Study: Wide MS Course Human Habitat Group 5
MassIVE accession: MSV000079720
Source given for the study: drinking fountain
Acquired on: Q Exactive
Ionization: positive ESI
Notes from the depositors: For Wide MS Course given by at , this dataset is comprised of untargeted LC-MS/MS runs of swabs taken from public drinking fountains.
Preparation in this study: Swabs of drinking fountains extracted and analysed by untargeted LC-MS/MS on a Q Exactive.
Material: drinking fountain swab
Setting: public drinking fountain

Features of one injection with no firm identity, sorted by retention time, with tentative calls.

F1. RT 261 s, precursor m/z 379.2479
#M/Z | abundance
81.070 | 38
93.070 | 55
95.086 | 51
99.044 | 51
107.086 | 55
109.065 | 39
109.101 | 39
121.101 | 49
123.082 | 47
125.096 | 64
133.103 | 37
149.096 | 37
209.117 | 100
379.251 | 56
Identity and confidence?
C22H35O5+; most likely C22H34O5 as [M+H]+. No structure assigned.
Peak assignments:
m/z 81.070 C6H9+
m/z 93.070 C7H9+
m/z 95.086 C7H11+
m/z 99.044 C5H7O2+
m/z 107.086 C8H11+
m/z 109.065 C7H9O+
m/z 109.101 C8H13+
m/z 209.117 C12H17O3+
m/z 379.251 precursor

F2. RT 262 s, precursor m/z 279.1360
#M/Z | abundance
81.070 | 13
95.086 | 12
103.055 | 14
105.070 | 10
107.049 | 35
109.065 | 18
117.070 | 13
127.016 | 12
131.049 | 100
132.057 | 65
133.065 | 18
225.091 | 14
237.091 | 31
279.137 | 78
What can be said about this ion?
Best ion formula, uncertain: C19H19O2+.
Peak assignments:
m/z 81.070 C6H9+
m/z 95.086 C7H11+
m/z 103.055 C8H7+
m/z 105.070 C8H9+
m/z 107.049 C7H7O+
m/z 109.065 C7H9O+
m/z 117.070 C9H9+
m/z 131.049 C9H7O+
m/z 132.057 C9H8O+•
m/z 133.065 C9H9O+
m/z 225.091 C15H13O2+ loss of C4H6
m/z 237.091 C16H13O2+ loss of C3H6
m/z 279.137 precursor

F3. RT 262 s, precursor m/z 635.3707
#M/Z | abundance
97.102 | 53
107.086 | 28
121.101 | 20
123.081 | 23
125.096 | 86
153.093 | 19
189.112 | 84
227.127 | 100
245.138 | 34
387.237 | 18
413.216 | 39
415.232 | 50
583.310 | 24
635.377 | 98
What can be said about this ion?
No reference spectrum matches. Formula candidates: C35H56O8P+ (score 0.43, explains 92%). Low-mass fragments fit 107.086 C8H11+, 97.102 C7H13+.

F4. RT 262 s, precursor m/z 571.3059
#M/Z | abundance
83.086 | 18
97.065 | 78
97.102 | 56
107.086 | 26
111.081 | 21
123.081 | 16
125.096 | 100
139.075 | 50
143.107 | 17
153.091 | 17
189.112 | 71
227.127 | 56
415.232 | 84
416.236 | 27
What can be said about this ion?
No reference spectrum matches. Formula candidates: C24H47N2O13+ (score 0.19, explains 100%). Low-mass fragments fit 143.107 C8H15O2+, 111.081 C7H11O+, 107.086 C8H11+, 97.102 C7H13+, 97.065 C6H9O+, 83.086 C6H11+.

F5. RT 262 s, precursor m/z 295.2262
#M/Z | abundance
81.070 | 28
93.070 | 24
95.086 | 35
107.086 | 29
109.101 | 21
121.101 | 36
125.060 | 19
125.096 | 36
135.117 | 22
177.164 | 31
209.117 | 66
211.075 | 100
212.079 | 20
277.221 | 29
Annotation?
C18H31O3+; most likely C18H30O3 as [M+H]+. No structure assigned.
Peak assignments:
m/z 81.070 C6H9+
m/z 93.070 C7H9+
m/z 95.086 C7H11+
m/z 107.086 C8H11+
m/z 109.101 C8H13+
m/z 125.060 C7H9O2+
m/z 135.117 C10H15+
m/z 177.164 C13H21+
m/z 209.117 C12H17O3+ loss of C6H14

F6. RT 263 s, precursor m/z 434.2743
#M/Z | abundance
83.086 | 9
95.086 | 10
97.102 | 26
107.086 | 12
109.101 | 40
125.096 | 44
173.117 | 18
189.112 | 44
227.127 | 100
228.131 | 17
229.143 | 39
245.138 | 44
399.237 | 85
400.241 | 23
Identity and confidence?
C21H40NO8+; most likely C21H36O8 as [M+NH4]+. No structure assigned.
Peak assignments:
m/z 83.086 C6H11+
m/z 95.086 C7H11+
m/z 97.102 C7H13+
m/z 107.086 C8H11+
m/z 109.101 C8H13+
m/z 173.117 C9H17O3+
m/z 189.112 C9H17O4+
m/z 227.127 C12H19O4+
m/z 229.143 C12H21O4+
m/z 245.138 C12H21O5+
m/z 399.237 C21H35O7+ loss of H2O + NH3

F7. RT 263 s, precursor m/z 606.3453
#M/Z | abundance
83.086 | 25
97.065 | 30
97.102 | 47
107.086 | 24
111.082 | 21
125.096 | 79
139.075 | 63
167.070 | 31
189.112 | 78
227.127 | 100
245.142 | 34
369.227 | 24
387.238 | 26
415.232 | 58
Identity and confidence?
Best ion formula, uncertain: C29H52NO12+.
Peak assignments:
m/z 83.086 C6H11+
m/z 97.065 C6H9O+
m/z 97.102 C7H13+
m/z 107.086 C8H11+
m/z 139.075 C8H11O2+
m/z 167.070 C9H11O3+
m/z 189.112 C9H17O4+
m/z 227.127 C12H19O4+
m/z 245.142 C15H19NO2+•
m/z 369.227 C20H33O6+
m/z 387.238 C20H35O7+
m/z 415.232 C21H35O8+

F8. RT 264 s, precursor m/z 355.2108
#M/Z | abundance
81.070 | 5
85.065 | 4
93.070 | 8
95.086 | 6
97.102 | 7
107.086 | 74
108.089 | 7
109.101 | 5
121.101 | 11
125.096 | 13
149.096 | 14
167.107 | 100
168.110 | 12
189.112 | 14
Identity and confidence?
C19H31O6+; most likely C19H30O6 as [M+H]+. No structure assigned.
Peak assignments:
m/z 81.070 C6H9+
m/z 93.070 C7H9+
m/z 95.086 C7H11+
m/z 97.102 C7H13+
m/z 107.086 C8H11+
m/z 109.101 C8H13+
m/z 167.107 C10H15O2+
m/z 189.112 C9H17O4+

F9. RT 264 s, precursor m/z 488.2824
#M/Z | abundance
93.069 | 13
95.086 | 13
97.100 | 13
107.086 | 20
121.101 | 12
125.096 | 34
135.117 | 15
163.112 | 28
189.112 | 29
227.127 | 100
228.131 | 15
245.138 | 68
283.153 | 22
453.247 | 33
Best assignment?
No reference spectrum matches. No formula scored well. Losses from the precursor: H2O + NH3 to 453.247. Low-mass fragments fit 135.117 C10H15+, 107.086 C8H11+, 95.086 C7H11+.

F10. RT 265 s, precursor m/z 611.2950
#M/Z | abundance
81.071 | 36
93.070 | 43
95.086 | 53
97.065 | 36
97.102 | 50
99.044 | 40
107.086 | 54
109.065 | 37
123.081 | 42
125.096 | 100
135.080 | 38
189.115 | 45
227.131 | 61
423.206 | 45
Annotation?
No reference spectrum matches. No formula scored well. Low-mass fragments fit 109.065 C7H9O+, 107.086 C8H11+, 99.044 C5H7O2+, 97.102 C7H13+, 97.065 C6H9O+, 95.086 C7H11+, 93.070 C7H9+.

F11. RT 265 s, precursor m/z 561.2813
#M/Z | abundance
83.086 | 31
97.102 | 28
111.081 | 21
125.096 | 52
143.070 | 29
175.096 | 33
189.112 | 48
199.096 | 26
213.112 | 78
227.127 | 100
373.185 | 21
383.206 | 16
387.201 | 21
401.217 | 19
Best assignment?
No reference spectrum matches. Formula candidates: C27H46O10P+ (score 0.65, explains 93%). If C27H46O10P+: peaks explained: 383.206 C20H31O7+, 227.127 C12H19O4+, 213.112 C11H17O4+, 199.096 C10H15O4+, 189.112 C9H17O4+, 175.096 C8H15O4+, 143.070 C7H11O3+, 111.081 C7H11O+, 97.102 C7H13+, 83.086 C6H11+.

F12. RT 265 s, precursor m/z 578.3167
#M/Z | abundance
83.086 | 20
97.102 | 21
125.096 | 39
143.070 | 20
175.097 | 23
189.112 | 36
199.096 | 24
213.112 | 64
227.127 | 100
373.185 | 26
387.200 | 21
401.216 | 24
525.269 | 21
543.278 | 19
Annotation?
Best ion formula, uncertain: C27H48NO12+.
Peak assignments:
m/z 83.086 C6H11+
m/z 97.102 C7H13+
m/z 143.070 C7H11O3+
m/z 175.097 C8H15O4+
m/z 189.112 C9H17O4+
m/z 199.096 C10H15O4+
m/z 213.112 C11H17O4+
m/z 227.127 C12H19O4+
m/z 373.185 C18H29O8+
m/z 387.200 C19H31O8+
m/z 401.216 C20H33O8+
m/z 525.269 C27H41O10+ loss of 2 H2O + NH3
m/z 543.278 C27H43O11+ loss of H2O + NH3

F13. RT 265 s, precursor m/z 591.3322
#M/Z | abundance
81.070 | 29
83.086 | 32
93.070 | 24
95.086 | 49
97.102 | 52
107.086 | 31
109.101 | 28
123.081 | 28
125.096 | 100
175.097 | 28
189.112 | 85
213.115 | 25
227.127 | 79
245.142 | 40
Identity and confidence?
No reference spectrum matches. Formula candidates: C24H51N2O14+ (score 0.17, explains 100%). Low-mass fragments fit 109.101 C8H13+, 107.086 C8H11+, 97.102 C7H13+, 95.086 C7H11+, 93.070 C7H9+, 83.086 C6H11+, 81.070 C6H9+.

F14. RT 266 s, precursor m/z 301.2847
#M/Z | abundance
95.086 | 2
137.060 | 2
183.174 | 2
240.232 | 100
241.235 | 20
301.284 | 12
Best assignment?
Likely lauramidopropyl dimethylamine oxide, CCCCCCCCCCCC(=O)NCCC[N+](C)(C)[O-] or a close isomer (C17H36N2O2, [M+H]+). Likely class: Fatty Acyls.
Ranked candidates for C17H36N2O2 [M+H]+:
76% lauramidopropyl dimethylamine oxide, CCCCCCCCCCCC(=O)NCCC[N+](C)(C)[O-]
24% something else
Peak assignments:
m/z 240.232 C15H30NO+ loss of C2H7NO
m/z 301.284 precursor

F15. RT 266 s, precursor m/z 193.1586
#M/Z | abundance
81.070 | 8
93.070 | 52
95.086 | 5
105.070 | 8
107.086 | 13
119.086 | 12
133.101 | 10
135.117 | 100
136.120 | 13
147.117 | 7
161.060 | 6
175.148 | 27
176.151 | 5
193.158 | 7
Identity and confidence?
C13H21O+; most likely C13H20O as [M+H]+. No structure assigned.
Ranked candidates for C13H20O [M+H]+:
5% Ionone, CC(=O)C=CC1C(C)=CCCC1(C)C
5% 1-(3-methyl-6-prop-1-en-2-ylcyclohex-2-en-1-yl)propan-2-one, C=C(C)C1CCC(C)=CC1CC(C)=O
4% pseudoionone, CC(=O)C=CC=C(C)CCC=C(C)C
86% something else
Peak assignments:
m/z 81.070 C6H9+
m/z 93.070 C7H9+
m/z 95.086 C7H11+ loss of C6H10O
m/z 105.070 C8H9+ loss of C5H12O
m/z 107.086 C8H11+ loss of C5H10O
m/z 119.086 C9H11+ loss of C4H10O
m/z 133.101 C10H13+ loss of C3H8O
m/z 135.117 C10H15+ loss of C3H6O
m/z 147.117 C11H15+ loss of C2H6O
m/z 175.148 C13H19+ loss of H2O
m/z 193.158 precursor

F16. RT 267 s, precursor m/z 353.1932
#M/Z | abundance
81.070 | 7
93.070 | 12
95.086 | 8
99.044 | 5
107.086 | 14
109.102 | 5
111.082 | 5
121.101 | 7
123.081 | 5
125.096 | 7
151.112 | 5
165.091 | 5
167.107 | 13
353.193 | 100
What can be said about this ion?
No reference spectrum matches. Formula candidates: C17H30NaO6+ (score 0.10, explains 96%). Low-mass fragments fit 151.112 C10H15O+, 109.102 C8H13+, 107.086 C8H11+, 99.044 C5H7O2+, 95.086 C7H11+, 93.070 C7H9+, 81.070 C6H9+.

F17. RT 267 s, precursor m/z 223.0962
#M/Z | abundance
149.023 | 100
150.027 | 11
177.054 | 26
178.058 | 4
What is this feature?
Likely Diethyl phthalate, CCOC(=O)c1ccccc1C(=O)OCC (C12H14O4, [M+H]+).
Ranked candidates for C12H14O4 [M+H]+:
85% Diethyl phthalate, CCOC(=O)c1ccccc1C(=O)OCC
15% something else
Peak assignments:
m/z 149.023 C8H5O3+ loss of C4H10O
m/z 177.054 C10H9O3+ loss of C2H6O

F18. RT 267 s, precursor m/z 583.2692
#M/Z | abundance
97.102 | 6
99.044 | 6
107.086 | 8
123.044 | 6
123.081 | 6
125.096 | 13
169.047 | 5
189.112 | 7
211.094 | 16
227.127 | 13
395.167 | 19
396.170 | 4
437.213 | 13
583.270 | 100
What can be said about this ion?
Best ion formula, uncertain: C27H44NaO12+. This ion alone may not settle the call.
Peak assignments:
m/z 97.102 C7H13+
m/z 99.044 C5H7O2+
m/z 107.086 C8H11+
m/z 123.044 C7H7O2+
m/z 169.047 C6H10NaO4+
m/z 189.112 C9H17O4+
m/z 211.094 C9H16NaO4+
m/z 227.127 C12H19O4+
m/z 395.167 C18H28NaO8+
m/z 437.213 C21H34NaO8+
m/z 583.270 precursor

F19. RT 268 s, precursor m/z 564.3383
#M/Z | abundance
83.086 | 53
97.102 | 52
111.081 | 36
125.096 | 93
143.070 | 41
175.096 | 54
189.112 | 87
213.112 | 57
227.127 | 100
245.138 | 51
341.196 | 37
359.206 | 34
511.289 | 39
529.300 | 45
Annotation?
Best ion formula, uncertain: C27H50NO11+.
Peak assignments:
m/z 83.086 C6H11+
m/z 97.102 C7H13+
m/z 111.081 C7H11O+
m/z 143.070 C7H11O3+
m/z 175.096 C8H15O4+
m/z 189.112 C9H17O4+
m/z 213.112 C11H17O4+
m/z 227.127 C12H19O4+
m/z 245.138 C12H21O5+
m/z 341.196 C18H29O6+
m/z 359.206 C18H31O7+
m/z 511.289 C27H43O9+ loss of 2 H2O + NH3
m/z 529.300 C27H45O10+ loss of H2O + NH3

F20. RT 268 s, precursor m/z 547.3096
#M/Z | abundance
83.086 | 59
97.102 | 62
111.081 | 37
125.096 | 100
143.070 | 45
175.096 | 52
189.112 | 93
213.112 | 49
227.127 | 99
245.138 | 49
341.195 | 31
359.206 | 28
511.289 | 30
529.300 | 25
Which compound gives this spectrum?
Best ion formula, uncertain: C27H47O11+.
Peak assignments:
m/z 83.086 C6H11+
m/z 97.102 C7H13+
m/z 111.081 C7H11O+
m/z 143.070 C7H11O3+
m/z 175.096 C8H15O4+
m/z 189.112 C9H17O4+
m/z 213.112 C11H17O4+
m/z 227.127 C12H19O4+
m/z 245.138 C12H21O5+
m/z 341.195 C18H29O6+
m/z 359.206 C18H31O7+
m/z 511.289 C27H43O9+ loss of 2 H2O
m/z 529.300 C27H45O10+ loss of H2O

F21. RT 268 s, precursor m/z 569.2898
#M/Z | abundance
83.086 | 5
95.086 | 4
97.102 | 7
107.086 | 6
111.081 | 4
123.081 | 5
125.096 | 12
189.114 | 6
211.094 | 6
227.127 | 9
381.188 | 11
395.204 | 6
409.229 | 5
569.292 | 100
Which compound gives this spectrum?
Best ion formula, uncertain: C27H46NaO11+. This ion alone may not settle the call.
Peak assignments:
m/z 83.086 C6H11+
m/z 95.086 C7H11+
m/z 97.102 C7H13+
m/z 107.086 C8H11+
m/z 111.081 C7H11O+
m/z 211.094 C9H16NaO4+
m/z 227.127 C12H19O4+
m/z 381.188 C18H30NaO7+
m/z 395.204 C19H32NaO7+
m/z 569.292 precursor

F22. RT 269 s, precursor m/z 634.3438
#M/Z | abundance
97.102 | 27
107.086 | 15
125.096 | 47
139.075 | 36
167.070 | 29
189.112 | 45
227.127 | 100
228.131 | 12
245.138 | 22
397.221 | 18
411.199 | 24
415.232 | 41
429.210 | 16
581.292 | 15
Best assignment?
Best ion formula, uncertain: C30H52NO13+.
Peak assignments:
m/z 97.102 C7H13+
m/z 107.086 C8H11+
m/z 139.075 C8H11O2+
m/z 167.070 C9H11O3+
m/z 189.112 C9H17O4+
m/z 227.127 C12H19O4+
m/z 245.138 C12H21O5+
m/z 397.221 C21H33O7+
m/z 415.232 C21H35O8+

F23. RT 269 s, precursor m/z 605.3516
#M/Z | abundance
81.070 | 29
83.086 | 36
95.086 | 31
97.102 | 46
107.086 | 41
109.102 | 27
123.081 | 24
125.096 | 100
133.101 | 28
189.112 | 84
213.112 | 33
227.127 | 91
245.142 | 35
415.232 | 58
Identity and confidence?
C30H53O12+; most likely C30H52O12 as [M+H]+. No structure assigned.
Peak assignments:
m/z 81.070 C6H9+
m/z 83.086 C6H11+
m/z 95.086 C7H11+
m/z 97.102 C7H13+
m/z 107.086 C8H11+
m/z 109.102 C8H13+
m/z 133.101 C10H13+
m/z 189.112 C9H17O4+
m/z 213.112 C11H17O4+
m/z 227.127 C12H19O4+
m/z 415.232 C21H35O8+

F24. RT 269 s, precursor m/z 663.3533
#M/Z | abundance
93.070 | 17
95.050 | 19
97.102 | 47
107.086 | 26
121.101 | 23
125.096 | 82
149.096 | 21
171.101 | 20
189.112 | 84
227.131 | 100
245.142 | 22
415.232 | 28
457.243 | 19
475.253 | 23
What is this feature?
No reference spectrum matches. No formula scored well. Low-mass fragments fit 107.086 C8H11+, 97.102 C7H13+, 95.050 C6H7O+, 93.070 C7H9+.

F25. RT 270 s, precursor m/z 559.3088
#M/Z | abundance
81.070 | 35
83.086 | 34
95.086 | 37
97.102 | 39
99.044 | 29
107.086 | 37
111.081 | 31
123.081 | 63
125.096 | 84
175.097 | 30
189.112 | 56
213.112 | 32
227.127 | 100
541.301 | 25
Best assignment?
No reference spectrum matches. Formula candidates: C28H47O11+ (score 0.61, explains 96%); C32H47O6S+ (score 0.20, explains 96%). If right, neutral C28H46O11, [M+H]+. If C28H47O11+: main product ions: 541.301 C28H45O10+, 227.127 C12H19O4+, 213.112 C11H17O4+, 189.112 C9H17O4+, 175.097 C8H15O4+, 111.081 C7H11O+, 107.086 C8H11+, 99.044 C5H7O2+, 97.102 C7H13+, 95.086 C7H11+, 83.086 C6H11+, 81.070 C6H9+. Losses from the precursor: H2O to 541.301.

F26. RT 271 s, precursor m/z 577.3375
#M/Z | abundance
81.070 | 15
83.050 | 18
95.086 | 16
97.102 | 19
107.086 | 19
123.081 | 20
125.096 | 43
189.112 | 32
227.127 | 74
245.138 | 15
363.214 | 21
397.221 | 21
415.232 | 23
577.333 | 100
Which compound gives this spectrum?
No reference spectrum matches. Formula candidates: C32H49O9+ (score 0.76, explains 91%). If C32H49O9+: peaks explained: 415.232 C21H35O8+, 397.221 C21H33O7+, 245.138 C12H21O5+, 227.127 C12H19O4+, 189.112 C9H17O4+, 107.086 C8H11+, 97.102 C7H13+, 95.086 C7H11+, 83.050 C5H7O+, 81.070 C6H9+.

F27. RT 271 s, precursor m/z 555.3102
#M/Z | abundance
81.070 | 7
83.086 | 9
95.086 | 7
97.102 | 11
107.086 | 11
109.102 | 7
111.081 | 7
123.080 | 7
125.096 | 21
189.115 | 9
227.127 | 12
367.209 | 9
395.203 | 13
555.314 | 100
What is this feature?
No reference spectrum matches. No formula scored well. Low-mass fragments fit 111.081 C7H11O+, 109.102 C8H13+, 107.086 C8H11+, 97.102 C7H13+, 95.086 C7H11+, 83.086 C6H11+, 81.070 C6H9+.

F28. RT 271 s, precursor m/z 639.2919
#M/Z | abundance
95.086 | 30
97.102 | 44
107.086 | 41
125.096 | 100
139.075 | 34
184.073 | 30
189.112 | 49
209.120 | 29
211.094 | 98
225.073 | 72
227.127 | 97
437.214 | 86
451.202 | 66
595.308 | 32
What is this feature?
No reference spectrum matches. No formula scored well. Low-mass fragments fit 107.086 C8H11+, 97.102 C7H13+, 95.086 C7H11+.

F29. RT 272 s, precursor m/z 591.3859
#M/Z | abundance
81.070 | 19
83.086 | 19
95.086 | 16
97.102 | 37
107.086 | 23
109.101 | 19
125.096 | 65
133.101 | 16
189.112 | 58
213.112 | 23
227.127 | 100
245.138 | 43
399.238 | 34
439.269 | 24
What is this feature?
Best ion formula, uncertain: C32H56NaO8+. This spectrum alone may not be enough to confirm it.
Peak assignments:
m/z 81.070 C6H9+
m/z 83.086 C6H11+
m/z 95.086 C7H11+
m/z 97.102 C7H13+
m/z 107.086 C8H11+
m/z 109.101 C8H13+
m/z 133.101 C10H13+
m/z 189.112 C9H17O4+
m/z 213.112 C11H17O4+
m/z 227.127 C12H19O4+
m/z 245.138 C12H21O5+
m/z 399.238 C21H35O7+
